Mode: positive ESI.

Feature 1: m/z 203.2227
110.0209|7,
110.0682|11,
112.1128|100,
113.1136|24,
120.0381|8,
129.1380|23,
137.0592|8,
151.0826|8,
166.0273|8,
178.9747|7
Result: Tentative composition C10H27N4+. Much of the strong signal is not assigned to this ion. Elutes at 14 s.

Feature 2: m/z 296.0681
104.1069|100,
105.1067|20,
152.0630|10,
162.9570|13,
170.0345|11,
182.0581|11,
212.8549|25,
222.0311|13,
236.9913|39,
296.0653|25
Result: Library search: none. No formula scored well. Elutes at 15 s.

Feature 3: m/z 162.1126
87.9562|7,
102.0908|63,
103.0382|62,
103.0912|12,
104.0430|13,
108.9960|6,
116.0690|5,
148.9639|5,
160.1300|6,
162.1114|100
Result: The ion is C7H16NO3+. This scan alone may not settle the call. Elutes at 17 s.

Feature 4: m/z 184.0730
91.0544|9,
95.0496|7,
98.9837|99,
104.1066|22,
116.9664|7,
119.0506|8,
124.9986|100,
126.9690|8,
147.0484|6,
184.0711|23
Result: Likely Phosphocholine, C[N+](C)(C)CCOP(=O)([O-])O (C5H15NO4P, [M]+). Elutes at 20 s.
Ranked candidates for C5H14NO4P [M]+: Phosphocholine, C[N+](C)(C)CCOP(=O)([O-])O, p=88%; none of these, p=12%

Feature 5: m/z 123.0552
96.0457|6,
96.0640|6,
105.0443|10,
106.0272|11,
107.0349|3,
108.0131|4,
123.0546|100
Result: Likely formula C6H6N2O ([M+H]+, ion C6H7N2O+). This scan alone may not settle the call. Elutes at 20 s.
Ranked candidates for C6H6N2O [M+H]+: Nicotinamide, NC(=O)c1cccnc1, p=27%; 2-aminopyran-2-carbonitrile, N#CC1(N)C=CC=CO1, p=9%; Picolinamide, NC(=O)c1ccccn1, p=7%; none of these, p=57%

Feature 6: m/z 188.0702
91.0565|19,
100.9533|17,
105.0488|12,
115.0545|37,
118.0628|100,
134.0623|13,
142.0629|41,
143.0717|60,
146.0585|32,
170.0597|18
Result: The ion is C11H10NO2+. Much of the strong signal is not assigned to this ion. Elutes at 57 s.

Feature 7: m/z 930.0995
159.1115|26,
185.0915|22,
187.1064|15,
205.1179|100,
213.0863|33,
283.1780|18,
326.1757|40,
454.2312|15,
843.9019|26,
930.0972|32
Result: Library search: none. No formula scored well. Elutes at 204 s.

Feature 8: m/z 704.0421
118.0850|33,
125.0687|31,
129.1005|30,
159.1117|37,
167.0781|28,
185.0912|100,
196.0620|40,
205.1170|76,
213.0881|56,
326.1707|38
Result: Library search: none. No formula scored well. Small ions: 118.0850 C5H12NO2+. Elutes at 214 s.

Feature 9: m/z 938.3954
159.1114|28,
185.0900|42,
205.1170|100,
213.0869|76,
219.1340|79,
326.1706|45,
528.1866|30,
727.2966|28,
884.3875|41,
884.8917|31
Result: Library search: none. No formula scored well. Elutes at 215 s.

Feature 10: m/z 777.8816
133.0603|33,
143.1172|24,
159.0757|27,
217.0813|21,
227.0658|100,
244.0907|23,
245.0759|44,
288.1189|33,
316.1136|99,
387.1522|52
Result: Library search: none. No formula scored well. Elutes at 227 s.

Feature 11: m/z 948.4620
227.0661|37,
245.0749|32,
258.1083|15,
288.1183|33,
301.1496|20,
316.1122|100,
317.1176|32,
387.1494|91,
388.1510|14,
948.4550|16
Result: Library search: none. No formula scored well. Elutes at 230 s.

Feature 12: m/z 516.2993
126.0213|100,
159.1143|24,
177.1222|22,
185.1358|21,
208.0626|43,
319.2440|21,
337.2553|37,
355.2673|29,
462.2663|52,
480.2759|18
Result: Likely taurohyocholic acid, CC(CCC(=O)NCCS(=O)(=O)O)C1CCC2C3C(O)C(O)C4CC(O)CCC4(C)C3CCC12C or a close isomer (C26H45NO7S, [M+H]+). Likely class: Steroids and steroid derivatives. Elutes at 311 s.
Ranked candidates for C26H45NO7S [M+H]+: taurohyocholic acid, CC(CCC(=O)NCCS(=O)(=O)O)C1CCC2C3C(O)C(O)C4CC(O)CCC4(C)C3CCC12C, p=40%; CC(CCC(=O)NCCS(=O)(=O)O)C1CCC2C3(O)CCC4CC(O)CCC4(C)C3CC(O)C12C, p=9%; CC(CCC(=O)NCCS(=O)(=O)O)C1CCC2C3C(O)CC4(O)CC(O)CCC4(C)C3CCC12C, p=3%; none of these, p=48%

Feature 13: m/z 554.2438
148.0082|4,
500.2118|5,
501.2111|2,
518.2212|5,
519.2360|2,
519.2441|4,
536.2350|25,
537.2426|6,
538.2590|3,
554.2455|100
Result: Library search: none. Ranked ion formulas (unconfirmed): C27H37N3NaO8+ (70% of fragment height). Precursor loses H2O to 536.2350, 2 H2O to 518.2212, 3 H2O to 500.2118. Elutes at 344 s.

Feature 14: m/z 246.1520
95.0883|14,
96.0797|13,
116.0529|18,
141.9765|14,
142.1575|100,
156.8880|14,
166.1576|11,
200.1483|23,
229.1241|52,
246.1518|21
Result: Likely formula C12H23NO2S ([M+H]+, ion C12H24NO2S+). Elutes at 360 s.

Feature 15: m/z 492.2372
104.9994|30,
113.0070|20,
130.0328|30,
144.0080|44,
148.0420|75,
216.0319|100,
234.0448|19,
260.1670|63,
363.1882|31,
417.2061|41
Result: Likely formula C21H37N3O8S ([M+H]+, ion C21H38N3O8S+). Likely class: Carboxylic acids and derivatives. This scan alone may not settle the call. Elutes at 367 s.
Ranked candidates for C21H37N3O8S [M+H]+: CCCCCCCCOC(=O)CCSCC(NC(=O)CCC(N)C(=O)O)C(=O)NCC(=O)O (in silico), p=9%; CCCCC(CC)COC(=O)CCSCC(NC(=O)CCC(N)C(=O)O)C(=O)NCC(=O)O (in silico), p=5%; none of these, p=86%

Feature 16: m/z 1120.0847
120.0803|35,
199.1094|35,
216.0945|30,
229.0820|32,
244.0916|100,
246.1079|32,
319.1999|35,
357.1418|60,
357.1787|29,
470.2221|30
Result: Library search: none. No formula scored well. Small ions: 120.0803 C8H10N+. Commonly read as 120.0803 (phenylalanine immonium), though other structures fit. Elutes at 420 s.

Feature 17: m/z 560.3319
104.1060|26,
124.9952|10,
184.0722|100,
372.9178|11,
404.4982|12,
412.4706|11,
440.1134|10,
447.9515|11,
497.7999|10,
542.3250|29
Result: Likely the lipid PC 20:3 (C28H50NO8P, [M+H]+). Elutes at 442 s.

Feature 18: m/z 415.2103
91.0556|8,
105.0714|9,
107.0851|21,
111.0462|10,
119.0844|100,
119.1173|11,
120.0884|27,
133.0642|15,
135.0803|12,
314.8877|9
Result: Likely formula C24H30O6 ([M+H]+, ion C24H31O6+). Elutes at 467 s.
Ranked candidates for C24H30O6 [M+H]+: Dimethyldibenzylidene sorbitol, Cc1ccc(C2OC3COC(c4ccc(C)c(C)c4)OC3C(C(O)CO)O2)cc1C, p=10%; none of these, p=90%

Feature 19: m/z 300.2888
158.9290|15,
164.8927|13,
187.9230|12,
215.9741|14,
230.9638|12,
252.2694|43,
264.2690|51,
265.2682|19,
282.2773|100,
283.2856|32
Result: The ion is C18H38NO2+. Elutes at 492 s.

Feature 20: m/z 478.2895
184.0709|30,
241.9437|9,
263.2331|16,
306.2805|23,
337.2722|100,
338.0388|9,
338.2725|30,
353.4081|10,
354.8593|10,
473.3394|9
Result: Tentative composition C23H45NO7P+. Likely class: Glycerophospholipids. Elutes at 498 s.

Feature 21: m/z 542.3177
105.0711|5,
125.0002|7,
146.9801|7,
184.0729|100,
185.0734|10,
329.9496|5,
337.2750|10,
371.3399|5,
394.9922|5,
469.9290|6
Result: Tentative composition C26H50NNaO7P+. This scan alone may not settle the call. Elutes at 504 s.

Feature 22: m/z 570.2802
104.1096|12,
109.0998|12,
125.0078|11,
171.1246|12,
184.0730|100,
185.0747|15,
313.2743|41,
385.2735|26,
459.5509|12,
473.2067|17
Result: Tentative composition C28H45NO9P+. The call may need more than this one scan. Elutes at 507 s.

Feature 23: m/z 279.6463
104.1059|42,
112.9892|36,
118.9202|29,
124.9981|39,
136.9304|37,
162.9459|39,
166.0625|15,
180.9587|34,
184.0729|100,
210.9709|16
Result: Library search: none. No formula scored well. Elutes at 510 s.

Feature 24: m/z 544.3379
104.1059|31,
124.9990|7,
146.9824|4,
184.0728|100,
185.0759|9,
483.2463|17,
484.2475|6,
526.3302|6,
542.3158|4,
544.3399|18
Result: Likely the lipid LPC 20:4 (C28H50NO7P, [M+H]+). Elutes at 511 s.

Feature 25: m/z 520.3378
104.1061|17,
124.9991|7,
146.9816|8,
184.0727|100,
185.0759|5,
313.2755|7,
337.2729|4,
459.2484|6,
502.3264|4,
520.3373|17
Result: A weak lead: LPC 18:2, C26H50NO7P, [M+H]+. Elutes at 513 s.

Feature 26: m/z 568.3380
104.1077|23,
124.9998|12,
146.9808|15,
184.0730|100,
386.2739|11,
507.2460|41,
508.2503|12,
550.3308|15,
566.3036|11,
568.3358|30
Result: Likely the lipid LPC 22:6 (C30H50NO7P, [M+H]+). Elutes at 515 s.

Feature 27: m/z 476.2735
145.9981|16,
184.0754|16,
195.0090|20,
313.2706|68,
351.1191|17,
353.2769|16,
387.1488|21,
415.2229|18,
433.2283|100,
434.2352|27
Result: Likely the lipid LPE 16:0 (C21H44NO7P, [M+Na]+). Elutes at 518 s.

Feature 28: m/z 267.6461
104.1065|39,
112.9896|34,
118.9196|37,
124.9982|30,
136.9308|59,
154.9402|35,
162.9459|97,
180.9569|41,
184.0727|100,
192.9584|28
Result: Likely inorganic or metal-containing ion. This scan alone may not settle the call. Elutes at 521 s.

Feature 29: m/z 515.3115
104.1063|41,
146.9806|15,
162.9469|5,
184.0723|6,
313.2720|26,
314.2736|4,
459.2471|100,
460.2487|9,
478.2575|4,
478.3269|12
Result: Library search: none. No formula scored well. Precursor loses C4H8 to 459.2471. Small ions: 104.1063 C5H14NO+. Commonly read as 104.1063 (choline), though other structures fit. Elutes at 522 s.

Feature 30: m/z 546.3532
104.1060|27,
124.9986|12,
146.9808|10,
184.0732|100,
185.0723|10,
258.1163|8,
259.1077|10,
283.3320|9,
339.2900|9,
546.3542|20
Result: Likely formula C28H52NO7P ([M+H]+, ion C28H53NO7P+). Likely class: Glycerophospholipids. Elutes at 529 s.

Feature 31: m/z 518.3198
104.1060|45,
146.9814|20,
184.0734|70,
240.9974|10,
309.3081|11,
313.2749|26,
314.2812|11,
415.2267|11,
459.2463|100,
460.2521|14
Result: Likely the lipid LPC 16:0 (C24H50NO7P, [M+Na]+). Elutes at 531 s.

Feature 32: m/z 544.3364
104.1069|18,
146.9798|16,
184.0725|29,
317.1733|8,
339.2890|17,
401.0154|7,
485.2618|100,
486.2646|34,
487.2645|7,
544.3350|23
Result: Tentative composition C26H52NNaO7P+. Likely class: Glycerophospholipids. Elutes at 536 s.

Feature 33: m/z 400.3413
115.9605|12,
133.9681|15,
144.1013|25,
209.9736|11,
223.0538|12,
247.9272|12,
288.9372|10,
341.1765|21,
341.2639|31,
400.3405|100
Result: The ion is C23H46NO4+. Much of the strong signal is not assigned to this ion. Elutes at 549 s.

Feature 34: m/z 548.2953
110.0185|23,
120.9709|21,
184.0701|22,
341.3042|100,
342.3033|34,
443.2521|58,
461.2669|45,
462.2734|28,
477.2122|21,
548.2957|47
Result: A weak lead: LPS 18:0, C24H48NO9P, [M+Na]+. Elutes at 560 s.

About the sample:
Source: Mus musculus
MS platform: maXis
Preparation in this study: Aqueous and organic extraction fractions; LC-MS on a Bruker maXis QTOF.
Extract: aqueous
Title: Mouse dataset
